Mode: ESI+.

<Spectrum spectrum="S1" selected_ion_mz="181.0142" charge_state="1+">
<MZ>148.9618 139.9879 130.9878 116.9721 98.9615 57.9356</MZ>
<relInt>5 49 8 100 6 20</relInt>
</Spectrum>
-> Likely inorganic or metal-containing ion. Eluted at 933 s.

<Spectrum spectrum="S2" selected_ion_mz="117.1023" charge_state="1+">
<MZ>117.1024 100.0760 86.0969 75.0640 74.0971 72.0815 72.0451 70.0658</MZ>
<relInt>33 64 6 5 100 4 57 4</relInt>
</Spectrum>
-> Likely 1,1-diethylurea, CCN(CC)C(N)=O (C5H12N2O, [M+H]+). Eluted at 922 s.
Annotated peaks: 70.0658: C4H8N+ (loss of CH5NO); 72.0451: C3H6NO+ (loss of C2H7N); 72.0815: C4H10N+ (loss of CH3NO); 74.0971: C4H12N+ (loss of HNCO); 100.0760: C5H10NO+ (loss of NH3); 117.1024: C5H13N2O+ (precursor)
Ranked candidates for C5H12N2O [M+H]+: 1,1-diethylurea, CCN(CC)C(N)=O (0.75); something else (0.25)

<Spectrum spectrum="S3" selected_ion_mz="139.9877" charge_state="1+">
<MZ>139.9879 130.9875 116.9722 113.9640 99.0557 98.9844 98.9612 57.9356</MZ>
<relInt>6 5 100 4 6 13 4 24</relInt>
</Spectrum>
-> Likely inorganic or metal-containing ion. This scan alone may not settle the call. Eluted at 922 s.

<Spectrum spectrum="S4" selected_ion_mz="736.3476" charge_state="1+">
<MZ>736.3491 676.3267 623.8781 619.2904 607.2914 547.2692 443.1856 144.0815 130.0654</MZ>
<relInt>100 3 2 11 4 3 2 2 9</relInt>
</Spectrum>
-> Fragments with one fitting formula: 144.0815 C10H10N+, 130.0654 C9H8N+. Often a marker: 130.0654 (indole methylene); isomers are possible. Tentative formulas, best first: C44H50NO9+ (92% of fragment height). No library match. Eluted at 934 s.

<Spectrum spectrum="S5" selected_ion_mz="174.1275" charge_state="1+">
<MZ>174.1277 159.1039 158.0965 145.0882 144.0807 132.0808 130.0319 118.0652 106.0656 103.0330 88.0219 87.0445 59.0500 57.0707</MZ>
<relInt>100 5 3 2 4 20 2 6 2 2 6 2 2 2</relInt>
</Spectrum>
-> [M+H]+ of C12H15N; best candidate, uncertain: 2,2,4-Trimethyl-1,2-dihydroquinoline, CC1=CC(C)(C)Nc2ccccc21. Class: Quinolines and derivatives. Eluted at 924 s.
Annotated peaks: 57.0707: C4H9+ (loss of C8H7N); 106.0656: C7H8N+ (loss of C5H8); 118.0652: C8H8N+ (loss of C4H8); 132.0808: C9H10N+ (loss of C3H6); 144.0807: C10H10N+ (loss of C2H6); 145.0882: C10H11N+•; 158.0965: C11H12N+ (loss of CH4); 159.1039: C11H13N+•; 174.1277: C12H16N+ (precursor)
Ranked candidates for C12H15N [M+H]+: 2,2,4-Trimethyl-1,2-dihydroquinoline, CC1=CC(C)(C)Nc2ccccc21 (0.59); something else (0.41)

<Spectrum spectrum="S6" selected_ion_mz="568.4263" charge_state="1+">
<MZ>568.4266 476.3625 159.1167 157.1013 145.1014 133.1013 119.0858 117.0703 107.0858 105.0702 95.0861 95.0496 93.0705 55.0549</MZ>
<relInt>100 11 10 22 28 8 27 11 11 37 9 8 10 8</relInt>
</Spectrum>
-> Fragments with one fitting formula: 159.1167 C12H15+, 157.1013 C12H13+, 145.1014 C11H13+, 133.1013 C10H13+, 119.0858 C9H11+, 117.0703 C9H9+, 107.0858 C8H11+, 105.0702 C8H9+, 95.0861 C7H11+, 95.0496 C6H7O+, 93.0705 C7H9+. No formula scored well. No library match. Eluted at 935 s.

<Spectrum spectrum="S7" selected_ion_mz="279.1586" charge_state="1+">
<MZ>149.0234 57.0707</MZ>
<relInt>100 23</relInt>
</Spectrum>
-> Likely formula C16H22O4 ([M+H]+, ion C16H23O4+). Eluted at 933 s.
Annotated peaks: 57.0707: C4H9+; 149.0234: C8H5O3+ (loss of C8H18O)
Ranked candidates for C16H22O4 [M+H]+: Dibutyl phthalate, CCCCOC(=O)c1ccccc1C(=O)OCCCC (0.30); Diisobutyl phthalate, CC(C)COC(=O)c1ccccc1C(=O)OCC(C)C (0.11); something else (0.59)

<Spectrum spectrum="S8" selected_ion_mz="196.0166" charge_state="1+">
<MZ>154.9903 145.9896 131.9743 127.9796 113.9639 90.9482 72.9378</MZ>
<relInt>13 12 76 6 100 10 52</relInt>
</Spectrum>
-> Likely inorganic or metal-containing ion. Eluted at 922 s.

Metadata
Run type: pooled QC
Project: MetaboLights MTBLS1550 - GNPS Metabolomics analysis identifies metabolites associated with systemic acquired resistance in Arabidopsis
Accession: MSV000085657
